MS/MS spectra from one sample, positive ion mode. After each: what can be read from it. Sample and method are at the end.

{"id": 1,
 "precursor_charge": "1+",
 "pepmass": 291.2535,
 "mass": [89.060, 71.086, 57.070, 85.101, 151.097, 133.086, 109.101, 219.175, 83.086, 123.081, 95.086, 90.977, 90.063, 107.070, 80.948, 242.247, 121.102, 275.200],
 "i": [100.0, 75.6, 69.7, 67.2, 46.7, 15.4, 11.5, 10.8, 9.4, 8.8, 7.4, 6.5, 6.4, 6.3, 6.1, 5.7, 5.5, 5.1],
 "ion": ["", "C5H11+", "C4H9+", "C6H13+", "C6H15O4+", "", "C8H13+", "", "C6H11+", "C8H11O+", "C7H11+", "", "", "C4H11O3+", "", "", "C9H13+", ""]}
Assignment: Tentatively 2-[2-(2-decoxyethoxy)ethoxy]ethanol, CCCCCCCCCCOCCOCCOCCO or a related isomer (C16H34O4, [M+H]+). Class: Organooxygen compounds. Estimated probability 0.52. It comes off at 6.2 min.
Possible structures for C16H34O4 [M+H]+ (probability): 2-[2-(2-decoxyethoxy)ethoxy]ethanol, CCCCCCCCCCOCCOCCOCCO 52%; 2-[2-(2-decan-2-yloxyethoxy)ethoxy]ethanol, CCCCCCCCC(C)OCCOCCOCCO 4%; none of these 44%

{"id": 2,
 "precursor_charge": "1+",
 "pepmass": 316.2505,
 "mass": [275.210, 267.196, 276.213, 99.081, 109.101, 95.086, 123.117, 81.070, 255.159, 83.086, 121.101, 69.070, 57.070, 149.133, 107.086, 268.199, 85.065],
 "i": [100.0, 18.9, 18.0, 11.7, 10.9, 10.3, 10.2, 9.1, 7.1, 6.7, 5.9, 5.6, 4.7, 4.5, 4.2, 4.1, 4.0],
 "ion": ["", "C16H27O3+", "", "C6H11O+", "C8H13+", "C7H11+", "C9H15+", "C6H9+", "", "C6H11+", "C9H13+", "C5H9+", "C4H9+", "C11H17+", "C8H11+", "", "C5H9O+"]}
Assignment: Tentative composition C17H34NO4+. Estimated probability 0.61. It comes off at 6.2 min.

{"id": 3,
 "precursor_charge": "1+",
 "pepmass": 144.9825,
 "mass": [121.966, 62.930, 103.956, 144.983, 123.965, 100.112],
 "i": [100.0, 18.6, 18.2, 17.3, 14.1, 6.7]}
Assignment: Likely inorganic or metal-containing ion. Estimated probability 0.80. It comes off at 6.2 min.

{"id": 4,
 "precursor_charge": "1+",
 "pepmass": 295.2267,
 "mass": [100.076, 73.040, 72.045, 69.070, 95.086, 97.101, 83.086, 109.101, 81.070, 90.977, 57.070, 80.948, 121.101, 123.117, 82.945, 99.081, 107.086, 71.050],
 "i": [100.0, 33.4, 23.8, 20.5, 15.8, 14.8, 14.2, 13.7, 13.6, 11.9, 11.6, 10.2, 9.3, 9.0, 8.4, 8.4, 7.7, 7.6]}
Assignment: Tentative composition C18H31O3+. Some main peaks are unassigned, so the spectrum may be mixed. It comes off at 6.3 min.

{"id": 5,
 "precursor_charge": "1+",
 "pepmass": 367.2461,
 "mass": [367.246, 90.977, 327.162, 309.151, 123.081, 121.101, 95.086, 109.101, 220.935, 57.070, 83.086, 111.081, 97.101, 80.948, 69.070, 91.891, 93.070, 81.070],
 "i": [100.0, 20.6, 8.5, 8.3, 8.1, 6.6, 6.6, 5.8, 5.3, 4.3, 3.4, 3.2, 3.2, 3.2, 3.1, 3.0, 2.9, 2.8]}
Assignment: Fragments with one fitting formula: 123.081 C8H11O+, 121.101 C9H13+, 111.081 C7H11O+, 109.101 C8H13+, 97.101 C7H13+, 95.086 C7H11+, 93.070 C7H9+, 83.086 C6H11+, 81.070 C6H9+, 69.070 C5H9+, 57.070 C4H9+. It comes off at 6.3 min.

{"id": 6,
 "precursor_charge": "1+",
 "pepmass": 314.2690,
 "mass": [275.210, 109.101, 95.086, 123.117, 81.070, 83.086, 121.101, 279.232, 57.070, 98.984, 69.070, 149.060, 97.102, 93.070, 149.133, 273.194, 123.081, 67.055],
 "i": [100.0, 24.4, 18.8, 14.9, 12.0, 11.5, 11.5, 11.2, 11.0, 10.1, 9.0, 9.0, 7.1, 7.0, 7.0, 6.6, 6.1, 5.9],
 "ion": ["", "C8H13+", "C7H11+", "C9H15+", "C6H9+", "C6H11+", "C9H13+", "C18H31O2+", "C4H9+", "", "C5H9+", "", "C7H13+", "C7H9+", "C11H17+", "", "C8H11O+", "C5H7+"]}
Assignment: C18H36NO3+; most likely C18H32O3 as [M+NH4]+. No structure assigned. Estimated probability 0.76. It comes off at 6.3 min.

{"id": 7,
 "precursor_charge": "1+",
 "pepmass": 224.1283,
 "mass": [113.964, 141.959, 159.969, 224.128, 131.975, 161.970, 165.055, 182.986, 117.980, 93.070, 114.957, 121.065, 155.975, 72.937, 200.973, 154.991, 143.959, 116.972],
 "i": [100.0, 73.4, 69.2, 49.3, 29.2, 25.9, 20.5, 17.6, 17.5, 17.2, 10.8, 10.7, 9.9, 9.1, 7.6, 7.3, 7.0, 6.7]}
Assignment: Ion formula C12H18NO3+; adduct and structure open. A better scan would help confirm this. Some main peaks are unassigned, so the spectrum may be mixed. It comes off at 6.3 min.

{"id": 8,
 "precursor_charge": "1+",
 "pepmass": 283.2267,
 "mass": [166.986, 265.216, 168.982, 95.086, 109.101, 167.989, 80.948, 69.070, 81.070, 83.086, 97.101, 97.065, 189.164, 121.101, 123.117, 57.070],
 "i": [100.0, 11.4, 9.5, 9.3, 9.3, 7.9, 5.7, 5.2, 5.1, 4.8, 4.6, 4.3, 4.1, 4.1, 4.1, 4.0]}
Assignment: Tentative composition C17H31O3+. Some main peaks are unassigned, so the spectrum may be mixed. It comes off at 6.3 min.

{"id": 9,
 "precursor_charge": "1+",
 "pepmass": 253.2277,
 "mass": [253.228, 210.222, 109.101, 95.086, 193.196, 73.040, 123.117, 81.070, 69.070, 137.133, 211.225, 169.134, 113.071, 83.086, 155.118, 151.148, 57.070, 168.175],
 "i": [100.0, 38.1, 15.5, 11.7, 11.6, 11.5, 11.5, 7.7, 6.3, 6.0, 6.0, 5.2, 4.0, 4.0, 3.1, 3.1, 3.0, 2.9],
 "ion": ["C15H29N2O+ (precursor)", "C14H28N+", "C8H13+", "C7H11+", "C14H25+", "C2H5N2O+", "C9H15+", "C6H9+", "C5H9+", "C10H17+", "", "C9H17N2O+", "C5H9N2O+", "C6H11+", "C8H15N2O+", "C11H19+", "C4H9+", "C11H22N+"]}
Assignment: Tentative composition C15H29N2O+. The call may need more than this one scan. Estimated probability 0.75. It comes off at 6.3 min.

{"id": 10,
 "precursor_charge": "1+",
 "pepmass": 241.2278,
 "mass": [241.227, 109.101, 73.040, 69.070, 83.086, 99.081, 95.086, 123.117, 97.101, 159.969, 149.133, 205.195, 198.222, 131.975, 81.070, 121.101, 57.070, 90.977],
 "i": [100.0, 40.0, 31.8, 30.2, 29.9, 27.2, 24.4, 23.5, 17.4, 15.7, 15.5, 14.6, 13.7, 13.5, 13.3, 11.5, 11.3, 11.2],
 "ion": ["C14H29N2O+ (precursor)", "C8H13+", "C2H5N2O+", "C5H9+", "C6H11+", "C6H11O+", "C7H11+", "C9H15+", "C7H13+", "", "C11H17+", "", "C13H28N+", "", "C6H9+", "C9H13+", "C4H9+", ""]}
Assignment: Tentative composition C14H29N2O+. Estimated probability 0.76. It comes off at 6.4 min.

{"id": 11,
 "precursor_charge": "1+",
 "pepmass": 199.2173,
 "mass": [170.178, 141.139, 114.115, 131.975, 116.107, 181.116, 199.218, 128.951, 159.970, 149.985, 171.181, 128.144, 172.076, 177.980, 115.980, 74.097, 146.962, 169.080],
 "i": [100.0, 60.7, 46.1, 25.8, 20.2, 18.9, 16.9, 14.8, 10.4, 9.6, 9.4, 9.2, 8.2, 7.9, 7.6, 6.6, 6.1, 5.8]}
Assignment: Fragments with one fitting formula: 141.139 C8H17N2+, 128.144 C8H18N+, 74.097 C4H12N+. Ranked ion formulas (unconfirmed): C12H27N2+ (score 0.27, explains 39%). It comes off at 6.4 min.

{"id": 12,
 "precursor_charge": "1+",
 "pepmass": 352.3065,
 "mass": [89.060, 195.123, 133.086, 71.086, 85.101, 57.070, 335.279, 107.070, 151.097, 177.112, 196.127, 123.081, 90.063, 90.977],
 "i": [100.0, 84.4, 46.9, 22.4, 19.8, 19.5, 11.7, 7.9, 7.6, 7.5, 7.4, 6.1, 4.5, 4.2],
 "ion": ["", "C8H19O5+", "", "C5H11+", "C6H13+", "C4H9+", "C18H39O5+", "C4H11O3+", "C6H15O4+", "", "", "C8H11O+", "", ""]}
Assignment: Tentatively 2-[2-[2-(2-decoxyethoxy)ethoxy]ethoxy]ethanol, CCCCCCCCCCOCCOCCOCCOCCO or a related isomer (C18H38O5, [M+NH4]+). Class: Organooxygen compounds. Estimated probability 0.60. It comes off at 6.4 min.
Possible structures for C18H38O5 [M+NH4]+ (probability): 2-[2-[2-(2-decoxyethoxy)ethoxy]ethoxy]ethanol, CCCCCCCCCCOCCOCCOCCOCCO 60%; 2-[2-[2-[2-(8-methylnonoxy)ethoxy]ethoxy]ethoxy]ethanol, CC(C)CCCCCCCOCCOCCOCCOCCO 7%; none of these 33%

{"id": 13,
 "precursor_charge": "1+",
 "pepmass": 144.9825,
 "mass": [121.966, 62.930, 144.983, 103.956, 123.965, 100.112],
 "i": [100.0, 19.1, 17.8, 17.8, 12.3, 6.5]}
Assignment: Likely inorganic or metal-containing ion. Estimated probability 0.80. It comes off at 6.4 min.

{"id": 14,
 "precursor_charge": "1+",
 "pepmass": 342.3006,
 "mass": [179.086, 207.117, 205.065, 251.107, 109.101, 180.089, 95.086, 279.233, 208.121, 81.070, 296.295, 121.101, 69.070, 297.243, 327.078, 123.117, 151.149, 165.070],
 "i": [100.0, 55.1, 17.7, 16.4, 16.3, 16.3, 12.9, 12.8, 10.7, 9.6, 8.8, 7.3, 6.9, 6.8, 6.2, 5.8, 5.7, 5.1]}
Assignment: Tentative composition C20H40NO3+. It comes off at 6.5 min.

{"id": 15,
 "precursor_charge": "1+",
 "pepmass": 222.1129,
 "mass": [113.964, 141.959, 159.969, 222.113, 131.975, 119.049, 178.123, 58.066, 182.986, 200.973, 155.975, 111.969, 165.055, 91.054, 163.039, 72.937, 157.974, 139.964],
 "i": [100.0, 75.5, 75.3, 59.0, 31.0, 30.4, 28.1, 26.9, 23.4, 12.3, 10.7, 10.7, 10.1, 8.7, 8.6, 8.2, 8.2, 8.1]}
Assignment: Tentative composition C12H16NO3+. Some main peaks are unassigned, so the spectrum may be mixed. It comes off at 6.5 min.

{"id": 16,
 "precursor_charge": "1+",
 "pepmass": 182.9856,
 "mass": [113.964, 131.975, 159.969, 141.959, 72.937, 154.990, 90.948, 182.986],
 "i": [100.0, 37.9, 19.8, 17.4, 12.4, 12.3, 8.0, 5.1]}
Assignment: Likely inorganic or metal-containing ion. Estimated probability 0.80. It comes off at 6.5 min.

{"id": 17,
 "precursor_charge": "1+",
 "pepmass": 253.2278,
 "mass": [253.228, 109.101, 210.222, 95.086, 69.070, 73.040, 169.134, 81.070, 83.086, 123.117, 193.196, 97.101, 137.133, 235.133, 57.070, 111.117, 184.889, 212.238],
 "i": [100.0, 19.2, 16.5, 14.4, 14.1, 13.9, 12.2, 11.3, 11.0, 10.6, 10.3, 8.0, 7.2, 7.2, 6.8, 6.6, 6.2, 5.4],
 "ion": ["C15H29N2O+ (precursor)", "C8H13+", "C14H28N+", "C7H11+", "C5H9+", "C2H5N2O+", "C9H17N2O+", "C6H9+", "C6H11+", "C9H15+", "C14H25+", "C7H13+", "C10H17+", "", "C4H9+", "C8H15+", "", ""]}
Assignment: Tentative composition C15H29N2O+. A better scan would help confirm this. Estimated probability 0.87. It comes off at 6.5 min.

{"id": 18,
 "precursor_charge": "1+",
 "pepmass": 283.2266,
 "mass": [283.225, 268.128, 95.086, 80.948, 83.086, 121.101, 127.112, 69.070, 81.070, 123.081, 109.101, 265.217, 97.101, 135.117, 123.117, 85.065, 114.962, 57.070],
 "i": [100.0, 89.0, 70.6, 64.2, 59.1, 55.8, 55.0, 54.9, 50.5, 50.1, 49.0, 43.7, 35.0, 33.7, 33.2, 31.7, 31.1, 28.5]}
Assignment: Precursor loses H2O to 265.217. Fragments with one fitting formula: 135.117 C10H15+, 127.112 C8H15O+, 123.117 C9H15+, 123.081 C8H11O+, 121.101 C9H13+, 109.101 C8H13+, 97.101 C7H13+, 95.086 C7H11+, 85.065 C5H9O+, 83.086 C6H11+, 81.070 C6H9+, 69.070 C5H9+, 57.070 C4H9+. It comes off at 6.6 min.

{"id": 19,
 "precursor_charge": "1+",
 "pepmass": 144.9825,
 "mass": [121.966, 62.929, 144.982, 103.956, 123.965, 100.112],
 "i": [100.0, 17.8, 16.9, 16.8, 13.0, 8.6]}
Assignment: Likely inorganic or metal-containing ion. Estimated probability 0.80. It comes off at 6.6 min.

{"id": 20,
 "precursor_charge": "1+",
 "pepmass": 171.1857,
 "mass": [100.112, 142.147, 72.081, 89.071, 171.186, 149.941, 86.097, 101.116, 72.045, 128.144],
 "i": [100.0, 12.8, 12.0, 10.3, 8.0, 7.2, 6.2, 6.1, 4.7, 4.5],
 "ion": ["C6H14N+", "", "C4H10N+", "", "C10H23N2+ (precursor)", "", "C5H12N+", "", "", "C8H18N+"]}
Assignment: C10H23N2+; most likely C10H22N2 as [M+H]+. No structure assigned. Estimated probability 0.87. It comes off at 6.6 min.
Possible structures for C10H22N2 [M+H]+ (probability): N,N,N',N'-tetraethylethene-1,2-diamine, CCN(C=CN(CC)CC)CC 15%; none of these 85%

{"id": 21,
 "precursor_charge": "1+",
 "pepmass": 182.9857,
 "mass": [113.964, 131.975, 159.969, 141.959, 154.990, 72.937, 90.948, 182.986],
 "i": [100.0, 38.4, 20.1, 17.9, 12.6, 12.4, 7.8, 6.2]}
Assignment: Likely inorganic or metal-containing ion. Estimated probability 0.80. It comes off at 6.7 min.

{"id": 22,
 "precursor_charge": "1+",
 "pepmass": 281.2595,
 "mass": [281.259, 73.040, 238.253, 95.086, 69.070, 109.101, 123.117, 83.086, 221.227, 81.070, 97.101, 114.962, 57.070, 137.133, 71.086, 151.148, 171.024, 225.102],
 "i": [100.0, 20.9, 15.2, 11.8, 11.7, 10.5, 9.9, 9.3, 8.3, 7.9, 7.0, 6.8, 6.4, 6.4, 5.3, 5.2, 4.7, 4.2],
 "ion": ["C17H33N2O+ (precursor)", "C2H5N2O+", "C16H32N+", "C7H11+", "C5H9+", "C8H13+", "C9H15+", "C6H11+", "C16H29+", "C6H9+", "C7H13+", "", "C4H9+", "C10H17+", "C5H11+", "C11H19+", "", ""]}
Assignment: Tentative composition C17H33N2O+. Another ion of the same compound would help confirm this. Estimated probability 0.64. It comes off at 6.7 min.

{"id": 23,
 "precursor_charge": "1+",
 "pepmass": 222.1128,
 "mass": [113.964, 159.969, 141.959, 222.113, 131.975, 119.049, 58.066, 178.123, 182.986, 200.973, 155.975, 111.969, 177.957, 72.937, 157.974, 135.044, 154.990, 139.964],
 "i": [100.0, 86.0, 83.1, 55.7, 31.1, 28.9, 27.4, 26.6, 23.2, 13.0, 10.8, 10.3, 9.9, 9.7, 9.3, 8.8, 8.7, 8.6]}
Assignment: Tentative composition C12H16NO3+. Some main peaks are unassigned, so the spectrum may be mixed. It comes off at 6.7 min.

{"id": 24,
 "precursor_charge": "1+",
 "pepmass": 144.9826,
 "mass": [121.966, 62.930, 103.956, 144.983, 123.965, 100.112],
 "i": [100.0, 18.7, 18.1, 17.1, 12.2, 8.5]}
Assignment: Likely inorganic or metal-containing ion. Estimated probability 0.80. It comes off at 6.8 min.

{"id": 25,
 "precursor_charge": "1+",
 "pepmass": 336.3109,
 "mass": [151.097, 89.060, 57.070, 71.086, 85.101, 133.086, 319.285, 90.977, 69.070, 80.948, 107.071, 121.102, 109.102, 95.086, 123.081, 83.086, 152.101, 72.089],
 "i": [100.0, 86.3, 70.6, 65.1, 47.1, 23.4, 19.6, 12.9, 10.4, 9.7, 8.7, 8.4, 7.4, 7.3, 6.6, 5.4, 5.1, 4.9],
 "ion": ["C6H15O4+", "", "C4H9+", "C5H11+", "C6H13+", "", "C18H39O4+", "", "C5H9+", "", "C4H11O3+", "C9H13+", "C8H13+", "C7H11+", "C8H11O+", "C6H11+", "", ""]}
Assignment: Tentatively Triethylene Glycol Monododecyl Ether, CCCCCCCCCCCCOCCOCCOCCO or a related isomer (C18H38O4, [M+NH4]+). Class: Organooxygen compounds. Estimated probability 0.68. It comes off at 6.8 min.
Possible structures for C18H38O4 [M+NH4]+ (probability): Triethylene Glycol Monododecyl Ether, CCCCCCCCCCCCOCCOCCOCCO 68%; 2-[2-[2-(10-methylundecoxy)ethoxy]ethoxy]ethanol, CC(C)CCCCCCCCCOCCOCCOCCO 3%; none of these 29%

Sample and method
MS platform: Q Exactive
Run type: blank
Study: Nicotine Feeding Response Metabolomics
Keywords: nicotine, untargetted metabolomics
